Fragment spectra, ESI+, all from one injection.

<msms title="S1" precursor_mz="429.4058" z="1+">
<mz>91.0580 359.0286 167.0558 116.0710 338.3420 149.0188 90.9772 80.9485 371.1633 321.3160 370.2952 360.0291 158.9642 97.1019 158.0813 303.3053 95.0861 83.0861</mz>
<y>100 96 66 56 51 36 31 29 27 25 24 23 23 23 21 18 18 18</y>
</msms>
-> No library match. No formula scored well. By mass alone: 116.0710 C5H10NO2+, 97.1019 C7H13+, 95.0861 C7H11+, 83.0861 C6H11+. Elutes at 13.5 min.

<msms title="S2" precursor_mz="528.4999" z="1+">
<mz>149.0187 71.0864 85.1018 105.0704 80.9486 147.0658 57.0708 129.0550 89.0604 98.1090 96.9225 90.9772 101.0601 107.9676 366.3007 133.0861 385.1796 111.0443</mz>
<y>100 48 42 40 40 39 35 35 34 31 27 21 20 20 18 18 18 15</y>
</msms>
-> Composition C32H66NO4+; not identified further. Another ion of the same compound would help confirm this. Elutes at 13.5 min.
Annotated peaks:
57.0708 C4H9+
71.0864 C5H11+
85.1018 C6H13+
101.0601 C5H9O2+
105.0704 C8H9+
111.0443 C6H7O2+
129.0550 C6H9O3+
147.0658 C6H11O4+

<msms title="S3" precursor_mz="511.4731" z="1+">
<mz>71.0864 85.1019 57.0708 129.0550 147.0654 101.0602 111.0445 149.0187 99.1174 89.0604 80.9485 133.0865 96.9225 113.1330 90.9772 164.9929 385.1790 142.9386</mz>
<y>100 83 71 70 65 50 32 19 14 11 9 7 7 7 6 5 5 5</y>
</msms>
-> Composition C32H63O4+; not identified further. Class: Fatty Acyls. This scan alone may not settle the call. Elutes at 13.5 min.
Annotated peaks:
57.0708 C4H9+
71.0864 C5H11+
85.1019 C6H13+
99.1174 C7H15+
101.0602 C5H9O2+
111.0445 C6H7O2+
113.1330 C8H17+
129.0550 C6H9O3+
147.0654 C6H11O4+

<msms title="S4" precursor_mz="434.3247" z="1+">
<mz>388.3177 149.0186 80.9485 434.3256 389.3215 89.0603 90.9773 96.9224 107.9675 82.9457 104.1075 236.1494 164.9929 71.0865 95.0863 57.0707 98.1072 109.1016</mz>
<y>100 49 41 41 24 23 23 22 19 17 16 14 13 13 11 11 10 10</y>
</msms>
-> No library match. No formula scored well. By mass alone: 109.1016 C8H13+, 104.1075 C5H14NO+, 95.0863 C7H11+, 89.0603 C4H9O2+, 71.0865 C5H11+, 57.0707 C4H9+. Possible markers: 104.1075 (choline), 89.0603 (polyethylene glycol unit). Elutes at 13.6 min.

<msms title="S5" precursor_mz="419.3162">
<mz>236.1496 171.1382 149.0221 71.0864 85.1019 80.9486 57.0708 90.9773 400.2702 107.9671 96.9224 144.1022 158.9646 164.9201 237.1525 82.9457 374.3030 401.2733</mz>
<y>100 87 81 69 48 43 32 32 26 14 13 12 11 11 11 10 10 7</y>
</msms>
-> Ion formula probably C26H43O4+. This spectrum alone may not be enough to confirm it. Elutes at 13.6 min.

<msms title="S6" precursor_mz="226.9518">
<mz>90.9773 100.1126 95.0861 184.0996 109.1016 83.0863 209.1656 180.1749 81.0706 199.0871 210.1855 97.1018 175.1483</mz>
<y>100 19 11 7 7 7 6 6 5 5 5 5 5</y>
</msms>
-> Reads as salt cluster ion (C3H3O6Na4+). Elutes at 13.6 min.

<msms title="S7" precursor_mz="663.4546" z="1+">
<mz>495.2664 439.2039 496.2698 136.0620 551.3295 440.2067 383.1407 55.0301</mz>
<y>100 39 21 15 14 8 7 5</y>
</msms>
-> Likely Tris(2,4-di-tert-butylphenyl)phosphate, CC(C)(C)c1ccc(OP(=O)(Oc2ccc(C(C)(C)C)cc2C(C)(C)C)Oc2ccc(C(C)(C)C)cc2C(C)(C)C)c(C(C)(C)C)c1 (C42H63O4P, [M+H]+). Class: Organic phosphoric acids and derivatives. Elutes at 13.6 min.
Chance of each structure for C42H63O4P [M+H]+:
Tris(2,4-di-tert-butylphenyl)phosphate, CC(C)(C)c1ccc(OP(=O)(Oc2ccc(C(C)(C)C)cc2C(C)(C)C)Oc2ccc(C(C)(C)C)cc2C(C)(C)C)c(C(C)(C)C)c1, p=81%
not listed, p=19%
Annotated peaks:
383.1407 C22H24O4P+
439.2039 C26H32O4P+
495.2664 C30H40O4P+ (loss of C12H24)
551.3295 C34H48O4P+ (loss of C8H16)

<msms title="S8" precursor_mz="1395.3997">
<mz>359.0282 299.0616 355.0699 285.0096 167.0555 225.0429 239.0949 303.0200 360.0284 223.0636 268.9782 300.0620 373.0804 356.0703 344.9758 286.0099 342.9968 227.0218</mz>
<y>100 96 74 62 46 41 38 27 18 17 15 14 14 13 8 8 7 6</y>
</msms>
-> Reads as siloxane background ion. Elutes at 13.6 min.

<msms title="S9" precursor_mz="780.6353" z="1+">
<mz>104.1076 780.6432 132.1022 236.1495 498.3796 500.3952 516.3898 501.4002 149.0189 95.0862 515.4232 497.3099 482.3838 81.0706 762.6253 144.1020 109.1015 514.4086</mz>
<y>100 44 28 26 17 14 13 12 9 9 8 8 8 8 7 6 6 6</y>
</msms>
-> Ion C46H86NO8+, likely [M+H]+ of C46H85NO8; structure open. Elutes at 13.6 min.
Annotated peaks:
81.0706 C6H9+
95.0862 C7H11+
104.1076 C5H14NO+
109.1015 C8H13+
132.1022 C6H14NO2+
144.1020 C7H14NO2+
236.1495 C10H22NO5+
482.3838 C28H52NO5+
498.3796 C28H52NO6+
500.3952 C28H54NO6+
516.3898 C28H54NO7+
762.6253 C46H84NO7+ (loss of H2O)
780.6432 C46H86NO8+ (precursor)

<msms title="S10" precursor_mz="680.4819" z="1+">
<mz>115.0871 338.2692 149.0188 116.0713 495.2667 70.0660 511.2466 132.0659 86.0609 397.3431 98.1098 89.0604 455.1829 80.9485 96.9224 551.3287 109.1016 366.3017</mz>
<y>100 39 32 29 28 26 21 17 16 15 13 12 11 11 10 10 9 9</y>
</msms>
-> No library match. No formula scored well. By mass alone: 132.0659 C5H10NO3+, 116.0713 C5H10NO2+, 115.0871 C5H11N2O+, 109.1016 C8H13+, 89.0604 C4H9O2+, 86.0609 C4H8NO+, 70.0660 C4H8N+. Possible markers: 70.0660 (proline immonium). Elutes at 13.6 min.

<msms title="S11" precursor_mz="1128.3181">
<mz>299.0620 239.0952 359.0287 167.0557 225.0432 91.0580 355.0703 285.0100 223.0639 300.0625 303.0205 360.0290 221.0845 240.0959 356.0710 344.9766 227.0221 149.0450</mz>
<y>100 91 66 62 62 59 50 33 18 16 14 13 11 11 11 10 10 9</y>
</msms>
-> Reads as siloxane background ion. Elutes at 13.7 min.

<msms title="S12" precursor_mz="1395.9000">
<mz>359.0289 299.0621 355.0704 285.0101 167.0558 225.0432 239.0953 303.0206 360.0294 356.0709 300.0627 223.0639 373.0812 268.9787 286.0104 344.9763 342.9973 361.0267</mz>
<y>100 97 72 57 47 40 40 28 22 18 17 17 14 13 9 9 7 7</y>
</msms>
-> Reads as siloxane background ion. Elutes at 13.7 min.

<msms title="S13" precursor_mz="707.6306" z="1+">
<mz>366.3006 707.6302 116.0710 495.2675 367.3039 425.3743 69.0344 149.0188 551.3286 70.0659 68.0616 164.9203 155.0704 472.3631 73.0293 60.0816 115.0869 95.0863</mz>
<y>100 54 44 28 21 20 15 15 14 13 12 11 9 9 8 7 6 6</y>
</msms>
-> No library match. Candidate ion formulas, none certain: C43H83N2O5+ 0.71. Assuming C43H83N2O5+: peaks explained: 425.3743 C25H49N2O3+, 366.3006 C22H40NO3+, 155.0704 C8H11O3+, 116.0710 C5H10NO2+, 115.0869 C5H11N2O+, 95.0863 C7H11+, 73.0293 C3H5O2+, 70.0659 C4H8N+, 69.0344 C4H5O+, 60.0816 C3H10N+. Elutes at 13.7 min.

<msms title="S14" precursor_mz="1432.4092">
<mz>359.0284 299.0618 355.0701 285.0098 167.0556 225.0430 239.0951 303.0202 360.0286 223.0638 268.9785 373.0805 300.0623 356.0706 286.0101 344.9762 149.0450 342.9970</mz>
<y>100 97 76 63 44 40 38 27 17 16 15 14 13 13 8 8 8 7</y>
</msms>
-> Reads as siloxane background ion. Elutes at 13.8 min.

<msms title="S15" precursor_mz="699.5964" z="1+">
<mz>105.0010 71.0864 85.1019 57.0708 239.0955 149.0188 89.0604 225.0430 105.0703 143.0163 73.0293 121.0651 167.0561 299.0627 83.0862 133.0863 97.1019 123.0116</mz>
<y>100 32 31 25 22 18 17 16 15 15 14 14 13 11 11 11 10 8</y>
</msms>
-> Ion formula probably C42H83O5S+. This scan alone may not settle the call. Elutes at 13.8 min.
Chance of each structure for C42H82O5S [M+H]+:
octadecyl 3-(3-octadecoxy-3-oxopropyl)sulfinylpropanoate, CCCCCCCCCCCCCCCCCCOC(=O)CCS(=O)CCC(=O)OCCCCCCCCCCCCCCCCCC, p=17%
not listed, p=83%
Annotated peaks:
57.0708 C4H9+
71.0864 C5H11+
73.0293 C3H5O2+
83.0862 C6H11+
85.1019 C6H13+
97.1019 C7H13+
105.0010 C3H5O2S+
105.0703 C8H9+
121.0651 C8H9O+
123.0116 C3H7O3S+
143.0163 C6H7O2S+
239.0955 C9H19O5S+

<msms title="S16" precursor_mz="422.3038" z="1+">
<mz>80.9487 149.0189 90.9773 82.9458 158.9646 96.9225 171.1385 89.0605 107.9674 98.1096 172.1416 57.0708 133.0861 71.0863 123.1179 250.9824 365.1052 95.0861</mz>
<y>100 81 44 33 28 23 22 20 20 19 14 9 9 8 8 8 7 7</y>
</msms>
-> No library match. No formula scored well. By mass alone: 95.0861 C7H11+, 89.0605 C4H9O2+, 71.0863 C5H11+, 57.0708 C4H9+. Possible markers: 89.0605 (polyethylene glycol unit). Elutes at 13.8 min.

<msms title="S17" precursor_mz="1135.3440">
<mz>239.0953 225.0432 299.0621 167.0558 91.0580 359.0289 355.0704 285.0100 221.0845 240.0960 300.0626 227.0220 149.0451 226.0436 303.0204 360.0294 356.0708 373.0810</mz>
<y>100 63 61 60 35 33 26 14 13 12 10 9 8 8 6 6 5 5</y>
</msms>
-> Reads as siloxane background ion. Elutes at 13.9 min.

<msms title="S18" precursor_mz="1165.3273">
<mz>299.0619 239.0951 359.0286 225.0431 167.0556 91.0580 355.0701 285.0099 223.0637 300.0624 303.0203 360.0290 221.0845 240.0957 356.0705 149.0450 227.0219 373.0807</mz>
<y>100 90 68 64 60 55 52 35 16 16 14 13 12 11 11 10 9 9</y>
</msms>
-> Reads as siloxane background ion. Elutes at 13.9 min.

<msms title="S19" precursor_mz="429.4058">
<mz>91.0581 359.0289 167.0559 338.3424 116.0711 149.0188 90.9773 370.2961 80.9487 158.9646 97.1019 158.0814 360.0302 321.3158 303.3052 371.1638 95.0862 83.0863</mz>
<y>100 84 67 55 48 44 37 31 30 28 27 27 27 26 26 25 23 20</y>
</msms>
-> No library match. No formula scored well. Losses from the precursor: C3H9NO2 to 338.3424. By mass alone: 116.0711 C5H10NO2+, 97.1019 C7H13+, 95.0862 C7H11+, 83.0863 C6H11+. Elutes at 13.9 min.

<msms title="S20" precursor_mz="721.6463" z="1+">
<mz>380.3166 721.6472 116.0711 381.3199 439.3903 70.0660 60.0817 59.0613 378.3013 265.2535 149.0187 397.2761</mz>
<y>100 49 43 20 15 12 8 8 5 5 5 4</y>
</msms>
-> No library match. Candidate ion formulas, none certain: C44H85N2O5+ 0.75. Assuming C44H85N2O5+: fragments: 439.3903 C26H51N2O3+, 380.3166 C23H42NO3+, 378.3013 C23H40NO3+, 265.2535 C18H33O+, 116.0711 C5H10NO2+, 70.0660 C4H8N+, 60.0817 C3H10N+, 59.0613 C2H7N2+. Elutes at 13.9 min.

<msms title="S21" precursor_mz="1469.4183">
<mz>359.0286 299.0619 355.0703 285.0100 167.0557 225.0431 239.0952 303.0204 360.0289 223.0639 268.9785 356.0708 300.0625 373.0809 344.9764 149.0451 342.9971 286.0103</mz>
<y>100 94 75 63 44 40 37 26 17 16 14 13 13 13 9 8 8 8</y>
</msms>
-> Reads as siloxane background ion. Elutes at 13.9 min.

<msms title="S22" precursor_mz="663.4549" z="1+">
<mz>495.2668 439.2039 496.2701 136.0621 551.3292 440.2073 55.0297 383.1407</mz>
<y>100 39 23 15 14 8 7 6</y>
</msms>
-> Likely Tris(2,4-di-tert-butylphenyl)phosphate, CC(C)(C)c1ccc(OP(=O)(Oc2ccc(C(C)(C)C)cc2C(C)(C)C)Oc2ccc(C(C)(C)C)cc2C(C)(C)C)c(C(C)(C)C)c1 (C42H63O4P, [M+H]+). Class: Organic phosphoric acids and derivatives. Elutes at 13.9 min.
Chance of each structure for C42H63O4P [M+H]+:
Tris(2,4-di-tert-butylphenyl)phosphate, CC(C)(C)c1ccc(OP(=O)(Oc2ccc(C(C)(C)C)cc2C(C)(C)C)Oc2ccc(C(C)(C)C)cc2C(C)(C)C)c(C(C)(C)C)c1, p=81%
not listed, p=19%
Annotated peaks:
383.1407 C22H24O4P+
439.2039 C26H32O4P+
495.2668 C30H40O4P+ (loss of C12H24)
551.3292 C34H48O4P+ (loss of C8H16)

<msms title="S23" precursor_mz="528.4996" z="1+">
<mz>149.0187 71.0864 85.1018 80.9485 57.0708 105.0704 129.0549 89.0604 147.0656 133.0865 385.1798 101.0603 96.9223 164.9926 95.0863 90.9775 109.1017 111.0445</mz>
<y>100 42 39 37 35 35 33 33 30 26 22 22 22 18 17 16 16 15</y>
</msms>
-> Composition C32H66NO4+; not identified further. Another ion of the same compound would help confirm this. Elutes at 13.9 min.
Annotated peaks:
57.0708 C4H9+
71.0864 C5H11+
85.1018 C6H13+
95.0863 C7H11+
101.0603 C5H9O2+
105.0704 C8H9+
109.1017 C8H13+
111.0445 C6H7O2+
129.0549 C6H9O3+
147.0656 C6H11O4+

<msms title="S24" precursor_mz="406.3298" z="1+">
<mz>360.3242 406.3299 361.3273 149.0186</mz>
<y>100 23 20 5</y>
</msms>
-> Ion formula probably C23H45NNaO3+. This scan alone may not settle the call. Elutes at 13.9 min.
Chance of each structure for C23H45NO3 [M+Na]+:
Serinolamide A, CCCCCCCCCCCCCC=CCCC(=O)N(C)C(CO)COC, p=19%
11-(dodecanoylamino)undecanoic acid, CCCCCCCCCCCC(=O)NCCCCCCCCCCC(=O)O, p=3%
not listed, p=78%
Annotated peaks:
360.3242 C22H43NNaO+ (loss of CH2O2)
406.3299 C23H45NNaO3+ (precursor)

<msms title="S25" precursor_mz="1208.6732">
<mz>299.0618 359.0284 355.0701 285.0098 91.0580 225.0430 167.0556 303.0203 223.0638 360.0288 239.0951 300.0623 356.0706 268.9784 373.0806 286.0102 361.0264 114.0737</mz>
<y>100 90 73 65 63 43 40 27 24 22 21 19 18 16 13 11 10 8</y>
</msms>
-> Reads as siloxane background ion. Elutes at 13.9 min.

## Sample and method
Organism: Mus musculus
Instrument: Q Exactive Plus
Run details: strain: Neuro-2a; treatment: imidacloprid; material: cells
Title: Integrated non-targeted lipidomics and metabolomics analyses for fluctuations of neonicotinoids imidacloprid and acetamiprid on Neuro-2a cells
